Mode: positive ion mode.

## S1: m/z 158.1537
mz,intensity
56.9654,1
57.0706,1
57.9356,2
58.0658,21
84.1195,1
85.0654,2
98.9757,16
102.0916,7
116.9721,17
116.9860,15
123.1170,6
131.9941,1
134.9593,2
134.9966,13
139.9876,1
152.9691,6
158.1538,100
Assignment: [M+H]+ of C9H19NO; a weak lead is 2,2,6,6-Tetramethyl-4-piperidinol, CC1(C)CC(O)CC(C)(C)N1 or something close to it. Elutes at 7 s.

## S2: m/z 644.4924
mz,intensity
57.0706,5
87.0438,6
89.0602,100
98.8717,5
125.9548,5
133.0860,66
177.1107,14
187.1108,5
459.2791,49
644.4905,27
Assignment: Likely formula C32H66O11 ([M+NH4]+, ion C32H70NO11+). Class: Organooxygen compounds. Elutes at 54 s.
Chance of each structure for C32H66O11 [M+NH4]+: 0.37 CCCCCCCCCCCCOCCOCCOCCOCCOCCOCCOCCOCCOCCOCCO; 0.06 CC(C)CC(C)CC(CC(C)C)OCCOCCOCCOCCOCCOCCOCCOCCOCCOCCO; 0.04 CCCCCCCCCCC(C)OCCOCCOCCOCCOCCOCCOCCOCCOCCOCCO (in silico); 0.53 none of these
Peak assignments: 57.0706: C4H9+; 87.0438: C4H7O2+; 89.0602: C4H9O2+; 133.0860: C6H13O3+; 459.2791: C20H43O11+; 644.4905: C32H70NO11+ precursor

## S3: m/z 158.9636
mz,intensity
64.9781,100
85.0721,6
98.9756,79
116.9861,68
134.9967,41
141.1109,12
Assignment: Reads as inorganic or metal-containing ion. Elutes at 64 s.

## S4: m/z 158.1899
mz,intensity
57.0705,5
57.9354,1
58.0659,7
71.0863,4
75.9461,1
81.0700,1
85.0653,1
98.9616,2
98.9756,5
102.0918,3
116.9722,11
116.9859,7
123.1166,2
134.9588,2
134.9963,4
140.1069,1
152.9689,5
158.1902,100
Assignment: Likely formula C10H23N ([M+H]+, ion C10H24N+). Elutes at 67 s.

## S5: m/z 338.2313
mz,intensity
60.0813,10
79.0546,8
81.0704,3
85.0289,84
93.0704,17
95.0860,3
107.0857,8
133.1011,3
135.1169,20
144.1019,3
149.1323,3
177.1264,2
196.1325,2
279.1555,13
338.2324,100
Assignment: Likely the lipid CAR 12:3 (C19H31NO4, [M+H]+). Elutes at 79 s.
Peak assignments: 60.0813: C3H10N+; 79.0546: C6H7+; 81.0704: C6H9+; 85.0289: C4H5O2+; 93.0704: C7H9+; 107.0857: C8H11+; 135.1169: C10H15+; 338.2324: C19H32NO4+ precursor

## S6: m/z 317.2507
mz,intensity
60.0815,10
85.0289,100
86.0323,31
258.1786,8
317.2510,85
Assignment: Low-mass fragments fit 85.0289 C4H5O2+, 60.0815 C3H10N+. Possible markers: 85.0289 (the acylcarnitine marker). Elutes at 88 s.

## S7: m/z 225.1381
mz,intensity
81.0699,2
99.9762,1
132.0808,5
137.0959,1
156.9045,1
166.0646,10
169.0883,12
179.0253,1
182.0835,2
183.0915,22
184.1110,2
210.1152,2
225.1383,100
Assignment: Likely formula C15H16N2 ([M+H]+, ion C15H17N2+). Elutes at 89 s.
Peak assignments: 81.0699: C6H9+; 132.0808: C9H10N+; 166.0646: C12H8N+; 169.0883: C12H11N+•; 183.0915: C12H11N2+; 225.1383: C15H17N2+ precursor

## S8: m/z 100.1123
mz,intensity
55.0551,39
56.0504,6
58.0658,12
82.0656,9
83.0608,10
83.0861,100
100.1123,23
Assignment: Likely formula C6H13N ([M+H]+, ion C6H14N+). Elutes at 99 s.
Chance of each structure for C6H13N [M+H]+: 0.21 Cyclohexylamine, NC1CCCCC1; 0.05 CC1CCCCN1; 0.74 none of these
Peak assignments: 55.0551: C4H7+; 56.0504: C3H6N+; 58.0658: C3H8N+; 83.0861: C6H11+; 100.1123: C6H14N+ precursor

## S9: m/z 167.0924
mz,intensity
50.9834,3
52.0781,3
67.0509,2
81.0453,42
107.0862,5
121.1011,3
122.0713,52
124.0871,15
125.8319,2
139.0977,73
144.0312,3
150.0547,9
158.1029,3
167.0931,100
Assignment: [M+H]+ of C7H10N4O; best candidate, uncertain: 4-amino-5-formamidomethyl-2-methylpyrimidine, Cc1ncc(CNC=O)c(N)n1. Elutes at 109 s.
Chance of each structure for C7H10N4O [M+H]+: 0.63 4-amino-5-formamidomethyl-2-methylpyrimidine, Cc1ncc(CNC=O)c(N)n1; 0.37 none of these
Peak assignments: 81.0453: C4H5N2+; 122.0713: C6H8N3+; 124.0871: C6H10N3+; 139.0977: C6H11N4+; 167.0931: C7H11N4O+ precursor

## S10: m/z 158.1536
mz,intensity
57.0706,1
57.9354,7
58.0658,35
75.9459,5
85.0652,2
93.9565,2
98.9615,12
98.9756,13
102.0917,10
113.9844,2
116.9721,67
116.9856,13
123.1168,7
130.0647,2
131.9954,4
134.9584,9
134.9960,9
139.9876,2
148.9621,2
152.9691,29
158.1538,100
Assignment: Composition C9H20NO+; not identified further. Elutes at 135 s.

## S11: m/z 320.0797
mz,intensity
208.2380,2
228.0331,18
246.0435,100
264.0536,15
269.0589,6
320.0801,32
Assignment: Formula candidates: C12H18NO7S+ 0.16. Elutes at 143 s.

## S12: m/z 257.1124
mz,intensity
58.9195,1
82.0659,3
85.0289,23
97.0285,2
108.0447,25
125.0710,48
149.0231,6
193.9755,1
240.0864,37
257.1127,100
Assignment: [M+H]+ of C11H16N2O5; best candidate, uncertain: 1-(beta-Ribofuranosyl)-1,4-dihydronicotinamide, NC(=O)C1=CN(C2OC(CO)C(O)C2O)C=CC1. Elutes at 166 s.
Chance of each structure for C11H16N2O5 [M+H]+: 0.57 1-(beta-Ribofuranosyl)-1,4-dihydronicotinamide, NC(=O)C1=CN(C2OC(CO)C(O)C2O)C=CC1; 0.03 NC(=O)C1=CN(C2(O)COC(CO)C2O)C=CC1; 0.40 none of these
Peak assignments: 82.0659: C5H8N+; 85.0289: C4H5O2+; 108.0447: C6H6NO+; 125.0710: C6H9N2O+; 149.0231: C8H5O3+; 240.0864: C11H14NO5+; 257.1127: C11H17N2O5+ precursor

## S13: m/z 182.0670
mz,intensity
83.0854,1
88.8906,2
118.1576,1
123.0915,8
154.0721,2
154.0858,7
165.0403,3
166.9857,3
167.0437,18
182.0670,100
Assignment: Likely formula C6H7N5O2 ([M+H]+, ion C6H8N5O2+). Elutes at 237 s.
Chance of each structure for C6H7N5O2 [M+H]+: 0.22 6-(methylamino)-7,9-dihydro-3H-purine-2,8-dione, CNc1nc(=O)[nH]c2[nH]c(=O)[nH]c12; 0.06 Cn1c(=O)[nH]c2c(N)[nH]c(=O)nc21; 0.06 4-amino-3-methoxy-1,5-dihydropyrazolo[3,4-d]pyrimidin-6-one, COc1n[nH]c2nc(=O)[nH]c(N)c12; 0.66 none of these
Peak assignments: 154.0721: C5H8N5O+; 165.0403: C6H5N4O2+; 167.0437: C5H5N5O2+•; 182.0670: C6H8N5O2+ precursor

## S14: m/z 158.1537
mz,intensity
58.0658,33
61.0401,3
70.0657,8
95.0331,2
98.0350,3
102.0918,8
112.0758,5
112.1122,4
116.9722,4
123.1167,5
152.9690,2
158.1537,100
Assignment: [M+H]+ of C9H19NO; best candidate, uncertain: 2,2,6,6-Tetramethyl-4-piperidinol, CC1(C)CC(O)CC(C)(C)N1. Elutes at 243 s.
Chance of each structure for C9H19NO [M+H]+: 0.66 2,2,6,6-Tetramethyl-4-piperidinol, CC1(C)CC(O)CC(C)(C)N1; 0.34 none of these
Peak assignments: 58.0658: C3H8N+; 70.0657: C4H8N+; 102.0918: C5H12NO+; 112.1122: C7H14N+; 123.1167: C9H15+; 158.1537: C9H20NO+ precursor

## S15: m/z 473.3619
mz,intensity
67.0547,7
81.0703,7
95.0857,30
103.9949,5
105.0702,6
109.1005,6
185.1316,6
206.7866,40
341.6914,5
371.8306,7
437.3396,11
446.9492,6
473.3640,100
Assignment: Composition C30H49O4+; not identified further. Elutes at 245 s.

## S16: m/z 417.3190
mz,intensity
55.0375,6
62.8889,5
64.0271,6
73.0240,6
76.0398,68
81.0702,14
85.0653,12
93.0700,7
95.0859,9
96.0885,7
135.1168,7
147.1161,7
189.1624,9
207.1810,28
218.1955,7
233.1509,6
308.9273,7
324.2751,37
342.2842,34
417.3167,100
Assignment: Low-mass fragments fit 135.1168 C10H15+, 95.0859 C7H11+, 93.0700 C7H9+, 85.0653 C5H9O+, 81.0702 C6H9+, 76.0398 C2H6NO2+. Elutes at 250 s.

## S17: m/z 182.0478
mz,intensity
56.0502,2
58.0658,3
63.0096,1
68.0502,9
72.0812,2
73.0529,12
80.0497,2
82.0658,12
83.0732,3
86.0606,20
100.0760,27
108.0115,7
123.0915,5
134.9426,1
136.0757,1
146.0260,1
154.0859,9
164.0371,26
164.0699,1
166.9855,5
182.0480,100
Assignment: [M+H]+ of C5H11NO4S, probably 2-(2-oxopropylamino)ethanesulfonic acid, CC(=O)CNCCS(=O)(=O)O. Class: Organic sulfonic acids and derivatives. Elutes at 271 s.
Chance of each structure for C5H11NO4S [M+H]+: 0.76 2-(2-oxopropylamino)ethanesulfonic acid, CC(=O)CNCCS(=O)(=O)O; 0.24 none of these
Peak assignments: 56.0502: C3H6N+; 58.0658: C3H8N+; 68.0502: C4H6N+; 72.0812: C4H10N+; 80.0497: C5H6N+; 82.0658: C5H8N+; 86.0606: C4H8NO+ (piece *CNCC(C)=O); 100.0760: C5H10NO+ (piece *CCNCC(C)=O); 108.0115: C2H6NO2S+; 164.0371: C5H10NO3S+; 182.0480: C5H12NO4S+ precursor

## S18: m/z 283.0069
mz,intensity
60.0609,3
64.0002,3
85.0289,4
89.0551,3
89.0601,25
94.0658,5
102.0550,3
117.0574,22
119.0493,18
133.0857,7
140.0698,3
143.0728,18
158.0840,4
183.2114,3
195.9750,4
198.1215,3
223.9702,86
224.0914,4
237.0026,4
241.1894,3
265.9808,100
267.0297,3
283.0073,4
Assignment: [M+H]+ of C11H11BrN2O2; a weak lead is 5-Bromo-tryptophan, NC(Cc1c[nH]c2ccc(Br)cc12)C(=O)O or something close to it. Class: Indoles and derivatives. Elutes at 279 s.
Chance of each structure for C11H11BrN2O2 [M+H]+: 0.22 5-Bromo-tryptophan, NC(Cc1c[nH]c2ccc(Br)cc12)C(=O)O; 0.18 2-amino-3-(6-bromo-1H-indol-3-yl)propanoic acid, NC(Cc1c[nH]c2cc(Br)ccc12)C(=O)O; 0.60 none of these
Peak assignments: 85.0289: C4H5O2+; 94.0658: C6H8N+; 117.0574: C8H7N+•; 119.0493: C8H7O+; 143.0728: C10H9N+•; 223.9702: C9H7BrNO+; 237.0026: C10H10BrN2+; 265.9808: C11H9BrNO2+; 283.0073: C11H12BrN2O2+ precursor

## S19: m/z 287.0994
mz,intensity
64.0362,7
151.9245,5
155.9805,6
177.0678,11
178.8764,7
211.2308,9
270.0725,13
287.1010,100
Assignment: Composition C13H16N2NaO4+; not identified further. This scan alone may not settle the call. Elutes at 297 s.

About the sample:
Organism: Homo sapiens
Mass spectrometer: Q-Exactive HF
Time: after training
Treatment: after mindfulness training
Dataset: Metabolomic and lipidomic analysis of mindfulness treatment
Keywords: Metabolomics, lipidomics, LC-MS, mindfulness meditation
